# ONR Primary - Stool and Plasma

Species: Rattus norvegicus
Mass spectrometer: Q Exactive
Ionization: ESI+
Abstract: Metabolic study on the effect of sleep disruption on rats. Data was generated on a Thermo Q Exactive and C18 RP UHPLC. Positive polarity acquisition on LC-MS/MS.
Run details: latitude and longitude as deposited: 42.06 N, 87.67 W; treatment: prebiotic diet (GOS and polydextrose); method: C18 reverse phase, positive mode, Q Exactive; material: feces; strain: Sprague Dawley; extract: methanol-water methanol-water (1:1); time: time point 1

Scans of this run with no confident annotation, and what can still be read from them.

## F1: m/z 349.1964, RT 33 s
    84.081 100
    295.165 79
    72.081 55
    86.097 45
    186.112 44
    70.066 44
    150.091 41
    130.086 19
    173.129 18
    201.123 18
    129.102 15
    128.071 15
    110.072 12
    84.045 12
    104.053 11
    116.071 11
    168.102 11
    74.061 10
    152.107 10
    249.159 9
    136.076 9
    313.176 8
Likely formula C15H28N2O7 ([M+H]+, ion C15H29N2O7+).
Annotated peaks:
70.066 C4H8N+
72.081 C4H10N+
74.061 C3H8NO+
84.045 C4H6NO+
84.081 C5H10N+
86.097 C5H12N+
116.071 C5H10NO2+
128.071 C6H10NO2+
129.102 C6H13N2O+
130.086 C6H12NO2+
136.076 C8H10NO+
150.091 C9H12NO+ (C6H17NO6 lost)
152.107 C9H14NO+ (C6H15NO6 lost)
168.102 C9H14NO2+ (C6H15NO5 lost)
173.129 C8H17N2O2+ (C7H12O5 lost)
186.112 C9H16NO3+ (C6H13NO4 lost)
201.123 C9H17N2O3+ (C6H12O4 lost)
249.159 C14H21N2O2+ (CH8O5 lost)
295.165 C15H23N2O4+ (3 H2O lost)
313.176 C15H25N2O5+ (2 H2O lost)

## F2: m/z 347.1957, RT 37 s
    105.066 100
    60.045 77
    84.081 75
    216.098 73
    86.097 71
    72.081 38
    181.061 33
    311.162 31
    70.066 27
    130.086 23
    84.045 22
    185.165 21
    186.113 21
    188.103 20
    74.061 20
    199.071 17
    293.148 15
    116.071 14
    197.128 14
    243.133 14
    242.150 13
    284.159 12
Ion formula probably C19H27N2O4+. Another ion of the same compound would help confirm this.
Annotated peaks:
60.045 C2H6NO+
70.066 C4H8N+
72.081 C4H10N+
74.061 C3H8NO+
84.045 C4H6NO+
84.081 C5H10N+
86.097 C5H12N+
105.066 C3H9N2O2+
116.071 C5H10NO2+
130.086 C6H12NO2+
181.061 C8H9N2O3+ (C11H18O lost)
185.165 C10H21N2O+ (C9H6O3 lost)
186.113 C9H16NO3+ (C10H11NO lost)
197.128 C10H17N2O2+ (C9H10O2 lost)
199.071 C8H11N2O4+ (C11H16 lost)
243.133 C11H19N2O4+ (C8H8 lost)

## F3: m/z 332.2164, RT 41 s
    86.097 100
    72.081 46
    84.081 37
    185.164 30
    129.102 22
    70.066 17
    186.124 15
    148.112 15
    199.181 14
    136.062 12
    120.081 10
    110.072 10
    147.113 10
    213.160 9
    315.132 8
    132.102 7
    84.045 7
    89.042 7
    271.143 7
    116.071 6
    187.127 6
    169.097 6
Likely formula C15H29N3O5 ([M+H]+, ion C15H30N3O5+). This scan alone may not settle the call.
Annotated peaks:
70.066 C4H8N+
72.081 C4H10N+
84.045 C4H6NO+
84.081 C5H10N+
86.097 C5H12N+
110.072 C5H8N3+
116.071 C5H10NO2+
120.081 C8H10N+
129.102 C6H13N2O+
132.102 C6H14NO2+
136.062 C4H10NO4+ (C11H20N2O lost)
147.113 C6H15N2O2+ (C9H15NO3 lost)
148.112 C10H14N+ (C5H16N2O5 lost)
169.097 C8H13N2O2+ (C7H17NO3 lost)
185.164 C10H21N2O+ (C5H9NO4 lost)
186.124 C8H16N3O2+ (C7H14O3 lost)
199.181 C11H23N2O+ (C4H7NO4 lost)
213.160 C11H21N2O2+ (C4H9NO3 lost)
Chance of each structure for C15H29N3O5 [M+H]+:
Ile-Ile-Ser, CCC(C)C(N)C(=O)NC(C(=O)NC(CO)C(=O)O)C(C)CC (8%)
Ile-Leu-Ser, CCC(C)C(N)C(=O)NC(CC(C)C)C(=O)NC(CO)C(=O)O (6%)
Leu-Ile-Ser, CCC(C)C(NC(=O)C(N)CC(C)C)C(=O)NC(CO)C(=O)O (5%)
Leu-Leu-Ser, CC(C)CC(N)C(=O)NC(CC(C)C)C(=O)NC(CO)C(=O)O (4%)
not listed (77%)

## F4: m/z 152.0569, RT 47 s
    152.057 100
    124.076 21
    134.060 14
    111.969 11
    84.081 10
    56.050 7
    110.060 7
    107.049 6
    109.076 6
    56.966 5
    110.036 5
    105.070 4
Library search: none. No confident formula. Small ions: 110.060 C6H8NO+, 107.049 C7H7O+.

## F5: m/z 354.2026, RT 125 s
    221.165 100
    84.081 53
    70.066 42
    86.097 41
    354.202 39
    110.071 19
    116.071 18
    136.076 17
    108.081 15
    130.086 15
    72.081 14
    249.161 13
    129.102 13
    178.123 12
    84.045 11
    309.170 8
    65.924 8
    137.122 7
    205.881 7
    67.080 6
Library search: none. Candidate ion formulas, none certain: C17H28N3O5+ (score 0.19, explains 87%). Small ions: 136.076 C8H10NO+, 129.102 C6H13N2O+, 116.071 C5H10NO2+, 110.071 C5H8N3+, 108.081 C7H10N+, 86.097 C5H12N+, 84.081 C5H10N+, 84.045 C4H6NO+, 72.081 C4H10N+, 70.066 C4H8N+.

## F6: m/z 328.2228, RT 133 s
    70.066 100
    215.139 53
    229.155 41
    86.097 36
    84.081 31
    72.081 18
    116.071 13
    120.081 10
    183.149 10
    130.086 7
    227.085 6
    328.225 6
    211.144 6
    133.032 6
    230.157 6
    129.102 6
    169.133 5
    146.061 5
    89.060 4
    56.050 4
Likely formula C16H29N3O4 ([M+H]+, ion C16H30N3O4+).
Annotated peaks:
70.066 C4H8N+
72.081 C4H10N+
84.081 C5H10N+
86.097 C5H12N+
116.071 C5H10NO2+
120.081 C8H10N+
129.102 C6H13N2O+ (C10H17NO3 lost)
130.086 C6H12NO2+ (C10H18N2O2 lost)
146.061 C9H8NO+ (C7H22N2O3 lost)
169.133 C9H17N2O+ (C7H13NO3 lost)
183.149 C10H19N2O+ (C6H11NO3 lost)
211.144 C11H19N2O2+ (C5H11NO2 lost)
215.139 C10H19N2O3+ (C6H11NO lost)
229.155 C11H21N2O3+ (C5H9NO lost)
328.225 C16H30N3O4+ precursor
Chance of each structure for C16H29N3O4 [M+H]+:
Ile-Val-Pro, CCC(C)C(N)C(=O)NC(C(=O)N1CCCC1C(=O)O)C(C)C (9%)
Ile-Pro-Val, CCC(C)C(N)C(=O)N1CCCC1C(=O)NC(C(=O)O)C(C)C (7%)
Val-Ile-Pro, CCC(C)C(NC(=O)C(N)C(C)C)C(=O)N1CCCC1C(=O)O (3%)
not listed (81%)

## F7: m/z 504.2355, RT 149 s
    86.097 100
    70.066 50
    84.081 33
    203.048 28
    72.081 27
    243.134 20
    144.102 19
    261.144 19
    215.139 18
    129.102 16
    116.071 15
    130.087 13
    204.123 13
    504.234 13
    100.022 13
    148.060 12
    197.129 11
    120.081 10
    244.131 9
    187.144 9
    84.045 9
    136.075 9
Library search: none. No confident formula. Small ions: 144.102 C7H14NO2+, 130.087 C6H12NO2+, 129.102 C6H13N2O+, 120.081 C8H10N+, 116.071 C5H10NO2+, 86.097 C5H12N+, 84.081 C5H10N+, 84.045 C4H6NO+, 72.081 C4H10N+, 70.066 C4H8N+.

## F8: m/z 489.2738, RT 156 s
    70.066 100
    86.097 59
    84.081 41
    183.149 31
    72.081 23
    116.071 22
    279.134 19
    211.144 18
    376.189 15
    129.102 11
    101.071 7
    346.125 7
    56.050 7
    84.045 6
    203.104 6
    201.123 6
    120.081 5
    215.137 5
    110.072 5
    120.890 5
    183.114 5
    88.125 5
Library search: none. Candidate ion formulas, none certain: C30H37N2O4+ (score 0.45, explains 77%). Small ions: 129.102 C6H13N2O+, 120.081 C8H10N+, 116.071 C5H10NO2+, 101.071 C4H9N2O+, 86.097 C5H12N+, 84.081 C5H10N+, 84.045 C4H6NO+, 72.081 C4H10N+, 70.066 C4H8N+.

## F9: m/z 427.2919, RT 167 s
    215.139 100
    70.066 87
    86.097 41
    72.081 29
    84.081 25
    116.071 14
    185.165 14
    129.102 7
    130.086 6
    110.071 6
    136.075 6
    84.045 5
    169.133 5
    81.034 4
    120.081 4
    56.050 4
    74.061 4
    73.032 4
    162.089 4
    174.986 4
Likely formula C21H38N4O5 ([M+H]+, ion C21H39N4O5+).
Annotated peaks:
56.050 C3H6N+
70.066 C4H8N+
72.081 C4H10N+
74.061 C3H8NO+
81.034 C5H5O+
84.045 C4H6NO+
84.081 C5H10N+
86.097 C5H12N+
110.071 C5H8N3+
116.071 C5H10NO2+
120.081 C8H10N+
129.102 C6H13N2O+
130.086 C6H12NO2+
136.075 C8H10NO+
169.133 C9H17N2O+
185.165 C10H21N2O+
215.139 C10H19N2O3+

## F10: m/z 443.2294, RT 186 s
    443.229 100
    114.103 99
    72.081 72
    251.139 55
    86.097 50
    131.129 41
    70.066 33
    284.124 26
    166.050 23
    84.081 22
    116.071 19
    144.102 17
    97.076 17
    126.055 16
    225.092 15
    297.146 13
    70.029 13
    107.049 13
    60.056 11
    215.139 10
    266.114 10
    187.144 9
Likely formula C23H30N4O5 ([M+H]+, ion C23H31N4O5+). This scan alone may not settle the call.
Annotated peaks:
70.029 C3H4NO+
70.066 C4H8N+
72.081 C4H10N+
84.081 C5H10N+
86.097 C5H12N+
97.076 C5H9N2+
107.049 C7H7O+
114.103 C5H12N3+
116.071 C5H10NO2+
126.055 C6H8NO2+
131.129 C5H15N4+
144.102 C7H14NO2+
166.050 C8H8NO3+
187.144 C9H19N2O2+
215.139 C10H19N2O3+
225.092 C15H13O2+
251.139 C13H19N2O3+ (C10H12N2O2 lost)
266.114 C12H16N3O4+ (C11H15NO lost)
284.124 C12H18N3O5+ (C11H13N lost)
443.229 C23H31N4O5+ precursor

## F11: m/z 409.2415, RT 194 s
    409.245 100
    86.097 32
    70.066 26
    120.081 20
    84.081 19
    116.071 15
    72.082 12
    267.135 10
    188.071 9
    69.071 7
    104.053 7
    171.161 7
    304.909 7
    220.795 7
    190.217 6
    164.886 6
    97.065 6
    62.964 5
Likely formula C18H34N4O5 ([M+Na]+, ion C18H34N4NaO5+). Another ion of the same compound would help confirm this.
Annotated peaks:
69.071 C5H9+
70.066 C4H8N+
72.082 C4H10N+
84.081 C5H10N+
86.097 C5H12N+
97.065 C6H9O+
116.071 C5H10NO2+
120.081 C8H10N+
171.161 C8H19N4+
188.071 C11H10NO2+
409.245 C18H34N4NaO5+ precursor

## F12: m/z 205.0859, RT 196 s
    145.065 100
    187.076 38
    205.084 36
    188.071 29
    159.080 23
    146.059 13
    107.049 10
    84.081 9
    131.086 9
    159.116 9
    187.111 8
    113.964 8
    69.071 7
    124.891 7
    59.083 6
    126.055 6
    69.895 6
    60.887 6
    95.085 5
The ion is C12H13O3+. This scan alone may not settle the call.
Annotated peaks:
69.071 C5H9+ (C7H4O3 lost)
107.049 C7H7O+ (C5H6O2 lost)
131.086 C10H11+ (C2H2O3 lost)
145.065 C10H9O+ (C2H4O2 lost)
159.080 C11H11O+ (CH2O2 lost)
187.076 C12H11O2+ (H2O lost)
205.084 C12H13O3+ precursor

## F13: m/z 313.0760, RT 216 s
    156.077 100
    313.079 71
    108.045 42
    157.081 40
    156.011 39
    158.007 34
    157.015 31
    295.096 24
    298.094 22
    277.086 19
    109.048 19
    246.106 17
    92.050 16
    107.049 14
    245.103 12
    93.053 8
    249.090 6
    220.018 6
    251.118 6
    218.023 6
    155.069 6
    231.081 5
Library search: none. No confident formula. Small ions: 156.077 C6H10N3O2+, 108.045 C6H6NO+, 107.049 C7H7O+, 92.050 C6H6N+.

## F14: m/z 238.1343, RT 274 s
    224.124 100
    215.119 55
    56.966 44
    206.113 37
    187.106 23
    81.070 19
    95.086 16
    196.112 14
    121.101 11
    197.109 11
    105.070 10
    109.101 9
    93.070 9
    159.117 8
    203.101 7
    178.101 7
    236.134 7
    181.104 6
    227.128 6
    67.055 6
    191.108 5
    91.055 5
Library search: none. No confident formula. Small ions: 159.117 C12H15+, 121.101 C9H13+, 109.101 C8H13+, 105.070 C8H9+, 95.086 C7H11+, 93.070 C7H9+, 91.055 C7H7+, 81.070 C6H9+.

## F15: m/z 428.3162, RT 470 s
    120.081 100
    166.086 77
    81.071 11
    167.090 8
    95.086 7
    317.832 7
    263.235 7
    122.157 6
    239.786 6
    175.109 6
Likely formula C27H41NO3 ([M+H]+, ion C27H42NO3+).
Annotated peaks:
81.071 C6H9+
95.086 C7H11+
120.081 C8H10N+
166.086 C9H12NO2+
